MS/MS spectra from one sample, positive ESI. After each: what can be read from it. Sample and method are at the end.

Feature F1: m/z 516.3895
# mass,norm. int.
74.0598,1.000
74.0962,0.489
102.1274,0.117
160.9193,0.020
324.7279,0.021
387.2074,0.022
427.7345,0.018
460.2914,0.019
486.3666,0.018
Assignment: Ranked ion formulas (unconfirmed): C28H54NO7+ (71% of fragment height). Under C28H54NO7+: peaks explained: 102.1274 C6H16N+, 74.0962 C4H12N+, 74.0598 C3H8NO+. tR 1227 s.

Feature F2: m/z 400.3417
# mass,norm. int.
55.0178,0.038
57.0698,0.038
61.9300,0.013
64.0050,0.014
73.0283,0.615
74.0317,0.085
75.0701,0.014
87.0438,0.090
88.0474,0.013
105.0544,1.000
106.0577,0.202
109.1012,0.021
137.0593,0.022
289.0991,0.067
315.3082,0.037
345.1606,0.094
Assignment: Ion formula probably C23H46NO4+. This scan alone may not settle the call. tR 1228 s.
Peak formulas, by exact mass: 105.0544 C4H9O3+ | 87.0438 C4H7O2+ | 73.0283 C3H5O2+

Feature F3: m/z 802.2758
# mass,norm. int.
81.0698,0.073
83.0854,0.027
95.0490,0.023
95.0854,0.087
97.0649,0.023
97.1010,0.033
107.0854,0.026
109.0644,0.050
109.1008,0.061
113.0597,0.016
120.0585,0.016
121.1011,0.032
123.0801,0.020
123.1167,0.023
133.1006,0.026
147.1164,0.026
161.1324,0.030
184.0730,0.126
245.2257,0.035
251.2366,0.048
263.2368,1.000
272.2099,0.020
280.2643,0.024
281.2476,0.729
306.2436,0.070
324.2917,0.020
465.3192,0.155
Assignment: By mass alone: 109.1008 C8H13+, 109.0644 C7H9O+, 95.0854 C7H11+, 81.0698 C6H9+. tR 1228 s.

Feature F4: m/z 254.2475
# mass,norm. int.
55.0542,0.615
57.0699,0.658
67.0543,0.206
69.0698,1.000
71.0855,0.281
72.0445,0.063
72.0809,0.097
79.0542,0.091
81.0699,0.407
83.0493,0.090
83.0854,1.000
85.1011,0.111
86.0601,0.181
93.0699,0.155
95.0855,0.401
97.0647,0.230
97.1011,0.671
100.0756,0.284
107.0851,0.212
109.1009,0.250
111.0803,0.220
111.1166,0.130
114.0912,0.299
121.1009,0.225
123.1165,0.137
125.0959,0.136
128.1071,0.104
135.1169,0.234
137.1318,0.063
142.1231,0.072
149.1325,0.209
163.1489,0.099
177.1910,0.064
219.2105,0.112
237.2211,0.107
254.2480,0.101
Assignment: Likely formula C16H31NO ([M+H]+, ion C16H32NO+). Likely class: Fatty Acyls. tR 1228 s.
Peak formulas, by exact mass: 254.2480 precursor | 237.2211 C16H29O+ (loss of NH3) | 219.2105 C16H27+ (loss of H2O + NH3) | 142.1231 C8H16NO+ | 137.1318 C10H17+ | 135.1169 C10H15+ | 128.1071 C7H14NO+ | 125.0959 C8H13O+ | 123.1165 C9H15+ | 121.1009 C9H13+ | 114.0912 C6H12NO+ | 111.1166 C8H15+ | 111.0803 C7H11O+ | 109.1009 C8H13+ | 107.0851 C8H11+ | 100.0756 C5H10NO+ | 97.1011 C7H13+ | 97.0647 C6H9O+ | 95.0855 C7H11+ | 93.0699 C7H9+ | 86.0601 C4H8NO+ | 85.1011 C6H13+ | 83.0854 C6H11+ | 83.0493 C5H7O+ | 81.0699 C6H9+ | 79.0542 C6H7+ | 72.0809 C4H10N+ | 72.0445 C3H6NO+ | 71.0855 C5H11+ | 69.0698 C5H9+ | 67.0543 C5H7+ | 57.0699 C4H9+ | 55.0542 C4H7+

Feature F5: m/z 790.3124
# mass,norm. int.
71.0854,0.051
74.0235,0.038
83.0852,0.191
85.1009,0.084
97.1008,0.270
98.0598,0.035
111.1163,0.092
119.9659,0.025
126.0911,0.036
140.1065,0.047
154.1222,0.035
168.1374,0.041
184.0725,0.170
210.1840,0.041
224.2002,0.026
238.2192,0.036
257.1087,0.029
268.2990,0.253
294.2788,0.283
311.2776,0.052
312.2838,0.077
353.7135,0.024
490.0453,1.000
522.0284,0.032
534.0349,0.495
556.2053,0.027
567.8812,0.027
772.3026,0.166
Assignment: By mass alone: 111.1163 C8H15+, 97.1008 C7H13+, 85.1009 C6H13+, 83.0852 C6H11+, 71.0854 C5H11+. tR 1229 s.

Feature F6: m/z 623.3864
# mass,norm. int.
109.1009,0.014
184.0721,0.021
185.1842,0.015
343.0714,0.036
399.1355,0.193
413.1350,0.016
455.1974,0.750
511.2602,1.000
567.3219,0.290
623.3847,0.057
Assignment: Ranked ion formulas (unconfirmed): C38H56O5P+ (93% of fragment height). Mass differences fit C4H8 to 567.3219. tR 1230 s.

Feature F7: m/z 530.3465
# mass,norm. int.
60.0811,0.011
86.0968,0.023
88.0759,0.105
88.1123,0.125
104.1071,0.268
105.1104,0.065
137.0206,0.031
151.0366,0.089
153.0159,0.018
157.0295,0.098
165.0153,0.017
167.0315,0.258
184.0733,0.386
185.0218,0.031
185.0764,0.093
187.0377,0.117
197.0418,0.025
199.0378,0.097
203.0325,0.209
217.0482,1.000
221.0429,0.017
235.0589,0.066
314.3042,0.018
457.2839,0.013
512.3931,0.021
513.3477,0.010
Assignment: By mass alone: 104.1071 C5H14NO+, 88.1123 C5H14N+, 88.0759 C4H10NO+. Often a marker: 104.1071 (choline); isomers are possible. tR 1230 s.

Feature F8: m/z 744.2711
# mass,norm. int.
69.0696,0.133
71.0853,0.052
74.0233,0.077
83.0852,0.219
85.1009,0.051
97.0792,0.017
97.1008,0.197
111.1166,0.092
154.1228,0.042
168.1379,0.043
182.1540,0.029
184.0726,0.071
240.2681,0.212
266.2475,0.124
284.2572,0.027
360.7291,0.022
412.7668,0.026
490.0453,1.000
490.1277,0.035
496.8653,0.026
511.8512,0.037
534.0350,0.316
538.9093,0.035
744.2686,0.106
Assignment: Ranked ion formulas (unconfirmed): C33H46NO18+ (89% of fragment height). Under C33H46NO18+: fragment formulas: 534.0350 C18H16NO18+, 490.0453 C17H16NO16+, 266.2475 C17H32NO+, 240.2681 C16H34N+, 168.1379 C10H18NO+, 154.1228 C9H16NO+, 111.1166 C8H15+, 97.1008 C7H13+, 85.1009 C6H13+, 83.0852 C6H11+, 71.0853 C5H11+, 69.0696 C5H9+. tR 1230 s.

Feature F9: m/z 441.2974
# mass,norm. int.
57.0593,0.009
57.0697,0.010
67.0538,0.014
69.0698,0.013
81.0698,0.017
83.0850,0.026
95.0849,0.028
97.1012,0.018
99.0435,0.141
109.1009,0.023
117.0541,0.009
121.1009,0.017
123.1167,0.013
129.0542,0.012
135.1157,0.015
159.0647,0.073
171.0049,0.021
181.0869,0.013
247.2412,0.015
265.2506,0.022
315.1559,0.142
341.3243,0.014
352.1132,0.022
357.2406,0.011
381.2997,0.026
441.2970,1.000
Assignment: Tentatively Diisononyl phthalate, CC(C)CCCCCCOC(=O)c1ccccc1C(=O)OCCCCCCC(C)C or a related isomer (C26H42O4, [M+Na]+). Likely class: Benzene and substituted derivatives. This ion alone may not settle the call. tR 1230 s.
Peak formulas, by exact mass: 441.2970 precursor | 381.2997 C23H41O4+ (loss of C3HNa) | 357.2406 C23H33O3+ (loss of C3H9NaO) | 315.1559 C17H24NaO4+ | 247.2412 C18H31+ | 159.0647 C7H11O4+ | 135.1157 C10H15+ | 129.0542 C6H9O3+ | 123.1167 C9H15+ | 121.1009 C9H13+ | 117.0541 C5H9O3+ | 109.1009 C8H13+ | 99.0435 C5H7O2+ | 97.1012 C7H13+ | 95.0849 C7H11+ | 83.0850 C6H11+ | 81.0698 C6H9+ | 69.0698 C5H9+ | 67.0538 C5H7+ | 57.0697 C4H9+

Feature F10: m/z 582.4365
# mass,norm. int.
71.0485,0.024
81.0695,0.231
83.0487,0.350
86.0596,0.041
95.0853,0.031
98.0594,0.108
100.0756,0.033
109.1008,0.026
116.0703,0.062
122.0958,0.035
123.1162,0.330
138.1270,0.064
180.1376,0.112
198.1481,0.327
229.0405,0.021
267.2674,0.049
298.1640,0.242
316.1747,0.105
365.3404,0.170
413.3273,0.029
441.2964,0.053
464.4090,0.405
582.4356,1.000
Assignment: Ion formula probably C33H60NO7+. tR 1231 s.
Peak formulas, by exact mass: 582.4356 precursor | 464.4090 C29H54NO3+ | 365.3404 C24H45O2+ | 316.1747 C15H26NO6+ | 298.1640 C15H24NO5+ | 267.2674 C18H35O+ | 198.1481 C11H20NO2+ | 180.1376 C11H18NO+ | 138.1270 C9H16N+ | 123.1162 C9H15+ | 122.0958 C8H12N+ | 116.0703 C5H10NO2+ | 109.1008 C8H13+ | 100.0756 C5H10NO+ | 98.0594 C5H8NO+ | 95.0853 C7H11+ | 86.0596 C4H8NO+ | 83.0487 C5H7O+ | 81.0695 C6H9+ | 71.0485 C4H7O+

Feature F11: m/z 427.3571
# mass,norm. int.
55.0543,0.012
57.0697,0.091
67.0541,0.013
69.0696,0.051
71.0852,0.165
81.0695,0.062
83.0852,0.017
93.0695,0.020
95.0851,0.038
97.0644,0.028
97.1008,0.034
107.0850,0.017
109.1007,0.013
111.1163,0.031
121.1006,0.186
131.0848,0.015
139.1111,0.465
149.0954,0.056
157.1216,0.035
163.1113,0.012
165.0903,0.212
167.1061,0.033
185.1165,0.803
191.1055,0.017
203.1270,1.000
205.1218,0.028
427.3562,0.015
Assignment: Ion formula probably C29H47O2+. This ion alone may not settle the call. Much of the strong signal is not assigned to this ion. tR 1231 s.

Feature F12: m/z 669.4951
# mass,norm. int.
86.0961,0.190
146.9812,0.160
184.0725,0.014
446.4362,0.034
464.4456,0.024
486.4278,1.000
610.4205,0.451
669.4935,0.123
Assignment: Tentatively the lipid SM 30:1;O2 (C35H71N2O6P, [M+Na]+). tR 1232 s.
Peak formulas, by exact mass: 669.4935 precursor | 610.4205 C32H62NNaO6P+ (loss of C3H9N) | 146.9812 C2H5NaO4P+ | 86.0961 C5H12N+

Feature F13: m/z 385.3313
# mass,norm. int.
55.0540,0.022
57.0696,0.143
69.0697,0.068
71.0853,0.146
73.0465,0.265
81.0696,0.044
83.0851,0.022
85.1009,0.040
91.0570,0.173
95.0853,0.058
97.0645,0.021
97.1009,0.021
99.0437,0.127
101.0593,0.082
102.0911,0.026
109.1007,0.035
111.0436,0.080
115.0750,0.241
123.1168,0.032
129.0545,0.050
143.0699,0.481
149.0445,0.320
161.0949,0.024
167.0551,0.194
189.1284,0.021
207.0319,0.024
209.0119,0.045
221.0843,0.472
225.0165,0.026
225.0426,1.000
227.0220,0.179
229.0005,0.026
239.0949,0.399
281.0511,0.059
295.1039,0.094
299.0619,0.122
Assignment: By mass alone: 143.0699 C7H11O3+, 115.0750 C6H11O2+, 111.0436 C6H7O2+, 101.0593 C5H9O2+, 99.0437 C5H7O2+, 95.0853 C7H11+, 71.0853 C5H11+, 69.0697 C5H9+, 57.0696 C4H9+. tR 1232 s.

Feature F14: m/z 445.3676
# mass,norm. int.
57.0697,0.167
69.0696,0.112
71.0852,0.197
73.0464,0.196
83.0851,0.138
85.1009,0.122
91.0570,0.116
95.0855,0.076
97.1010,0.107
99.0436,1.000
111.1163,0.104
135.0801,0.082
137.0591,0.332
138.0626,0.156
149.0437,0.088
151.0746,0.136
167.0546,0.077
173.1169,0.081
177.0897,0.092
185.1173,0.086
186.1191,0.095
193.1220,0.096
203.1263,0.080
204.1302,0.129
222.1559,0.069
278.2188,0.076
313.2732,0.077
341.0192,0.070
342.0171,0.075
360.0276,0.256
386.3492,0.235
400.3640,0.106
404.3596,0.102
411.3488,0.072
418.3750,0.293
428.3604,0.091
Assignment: Ion formula probably C29H49O3+. tR 1233 s.
Peak formulas, by exact mass: 313.2732 C19H37O3+ | 193.1220 C12H17O2+ | 185.1173 C10H17O3+ | 177.0897 C11H13O2+ | 173.1169 C9H17O3+ | 151.0746 C9H11O2+ | 137.0591 C8H9O2+ | 135.0801 C9H11O+ | 111.1163 C8H15+ | 99.0436 C5H7O2+ | 97.1010 C7H13+ | 95.0855 C7H11+ | 85.1009 C6H13+ | 83.0851 C6H11+ | 71.0852 C5H11+ | 69.0696 C5H9+ | 57.0697 C4H9+

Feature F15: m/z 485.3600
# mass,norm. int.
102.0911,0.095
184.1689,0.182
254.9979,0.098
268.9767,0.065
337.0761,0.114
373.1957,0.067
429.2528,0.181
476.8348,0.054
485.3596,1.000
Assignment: The ion is C26H54KO5+. This ion alone may not settle the call. tR 1233 s.

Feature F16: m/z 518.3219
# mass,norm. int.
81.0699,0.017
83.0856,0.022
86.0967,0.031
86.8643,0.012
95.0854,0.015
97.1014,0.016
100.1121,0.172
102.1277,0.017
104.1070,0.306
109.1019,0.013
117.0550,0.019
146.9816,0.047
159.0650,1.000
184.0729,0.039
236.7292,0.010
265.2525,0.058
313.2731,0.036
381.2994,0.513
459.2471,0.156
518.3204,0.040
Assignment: Probably LPC 16:0, C24H50NO7P, as [M+Na]+. tR 1233 s.
Peak formulas, by exact mass: 518.3204 precursor | 459.2471 C21H41NaO7P+ (loss of C3H9N) | 381.2994 C23H41O4+ | 265.2525 C18H33O+ | 159.0650 C7H11O4+ | 146.9816 C2H5NaO4P+ | 104.1070 C5H14NO+ | 100.1121 C6H14N+

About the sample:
Sample origin: Homo sapiens
Acquired on: Orbitrap Eclipse
Preparation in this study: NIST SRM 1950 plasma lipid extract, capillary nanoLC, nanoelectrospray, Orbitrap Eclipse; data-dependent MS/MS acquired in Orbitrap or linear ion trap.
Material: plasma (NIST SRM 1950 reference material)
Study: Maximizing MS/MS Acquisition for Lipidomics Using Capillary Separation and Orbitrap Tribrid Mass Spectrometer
Tags: lipidomics, nanoLC, tribrid instrument
